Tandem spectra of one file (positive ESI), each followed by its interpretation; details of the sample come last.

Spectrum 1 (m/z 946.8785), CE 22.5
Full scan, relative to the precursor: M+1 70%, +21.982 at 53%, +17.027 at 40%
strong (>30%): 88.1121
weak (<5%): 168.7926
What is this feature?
Tentative composition C60H116NO6+. Confidence 0.71. Retention 14.9 min.

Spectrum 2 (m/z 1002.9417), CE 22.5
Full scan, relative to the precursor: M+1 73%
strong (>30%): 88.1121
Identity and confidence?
Tentative composition C64H124NO6+. A better scan would help confirm this. Confidence 0.74. Retention 15.2 min.

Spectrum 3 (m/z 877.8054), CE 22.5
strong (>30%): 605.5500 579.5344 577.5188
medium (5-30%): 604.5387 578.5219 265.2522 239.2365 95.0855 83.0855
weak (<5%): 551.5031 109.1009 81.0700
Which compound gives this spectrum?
Tentative composition C55H106NO6+. Retention 14.9 min.

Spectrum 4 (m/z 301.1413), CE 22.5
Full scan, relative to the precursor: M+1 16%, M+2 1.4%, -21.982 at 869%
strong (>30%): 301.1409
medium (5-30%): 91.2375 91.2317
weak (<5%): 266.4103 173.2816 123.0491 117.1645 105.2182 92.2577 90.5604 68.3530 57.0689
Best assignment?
Composition C16H22NaO4+; not identified further. This ion alone may not settle the call. Retention 15.3 min.

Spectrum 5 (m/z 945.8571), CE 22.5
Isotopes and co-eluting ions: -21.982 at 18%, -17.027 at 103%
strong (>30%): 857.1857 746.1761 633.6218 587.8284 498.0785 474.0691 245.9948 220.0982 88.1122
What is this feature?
Tentative composition C59H113N2O6+. This ion alone may not settle the call. Retention 14.9 min.

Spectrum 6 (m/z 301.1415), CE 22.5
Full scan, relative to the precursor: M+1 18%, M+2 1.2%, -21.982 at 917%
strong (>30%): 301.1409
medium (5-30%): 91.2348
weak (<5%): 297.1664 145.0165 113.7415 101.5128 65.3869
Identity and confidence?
Composition C16H22NaO4+; not identified further. This ion alone may not settle the call. Retention 15.4 min.

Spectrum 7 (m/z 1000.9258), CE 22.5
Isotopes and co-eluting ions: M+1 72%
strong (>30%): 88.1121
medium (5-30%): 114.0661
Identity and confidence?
Tentative composition C64H122NO6+. A better scan would help confirm this. Confidence 0.70. Retention 14.9 min.

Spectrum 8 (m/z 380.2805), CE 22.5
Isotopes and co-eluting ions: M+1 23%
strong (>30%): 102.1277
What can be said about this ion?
Tentative composition C22H38NO4+. A better scan would help confirm this. Confidence 0.82. Retention 15.4 min.
Peak assignments: 102.1277: C6H16N+

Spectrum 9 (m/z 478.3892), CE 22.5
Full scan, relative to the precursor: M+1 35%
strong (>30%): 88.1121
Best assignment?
Composition C29H52NO4+; not identified further. Confidence 0.97. Retention 15.2 min.
Peak assignments: 88.1121: C5H14N+

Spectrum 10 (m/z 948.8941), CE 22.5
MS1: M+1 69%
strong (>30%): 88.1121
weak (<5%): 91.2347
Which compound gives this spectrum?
Tentative composition C60H118NO6+. Confidence 0.85. Retention 15.0 min.

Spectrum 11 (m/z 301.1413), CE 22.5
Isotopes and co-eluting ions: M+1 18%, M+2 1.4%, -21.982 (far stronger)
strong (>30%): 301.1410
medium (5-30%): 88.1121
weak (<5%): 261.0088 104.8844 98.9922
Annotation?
Composition C16H22NaO4+; not identified further. This ion alone may not settle the call. Retention 15.2 min.

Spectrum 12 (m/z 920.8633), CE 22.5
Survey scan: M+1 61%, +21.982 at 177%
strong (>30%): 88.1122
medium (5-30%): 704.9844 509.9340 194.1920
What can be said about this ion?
Tentative composition C58H114NO6+. Class: Glycerolipids. Confidence 0.89. Retention 14.9 min.

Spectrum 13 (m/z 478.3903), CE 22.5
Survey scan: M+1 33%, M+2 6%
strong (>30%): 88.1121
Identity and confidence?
Composition C29H52NO4+; not identified further. Confidence 0.97. Retention 15.4 min.
Peak assignments: 88.1121: C5H14N+

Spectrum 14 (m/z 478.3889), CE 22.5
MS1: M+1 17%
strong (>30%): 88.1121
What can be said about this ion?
Composition C29H52NO4+; not identified further. A better scan would help confirm this. Confidence 0.95. Retention 15.0 min.
Peak assignments: 88.1121: C5H14N+

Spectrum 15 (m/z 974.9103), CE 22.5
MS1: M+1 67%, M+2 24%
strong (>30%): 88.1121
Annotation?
Tentative composition C62H120NO6+. A better scan would help confirm this. Confidence 0.70. Retention 14.9 min.

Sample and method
Organism or sample type: Homo sapiens
Acquired on: Thermo Q Exactive Orbitrap
Run details: material: HepG2 cells; treatment: desaturase inhibitor; strain: HepG2; time: 24 h; method: Reversed phase; Acquity CSH C18 (100 x 2.1mm, 1.7um); variable: SDC_i
Project: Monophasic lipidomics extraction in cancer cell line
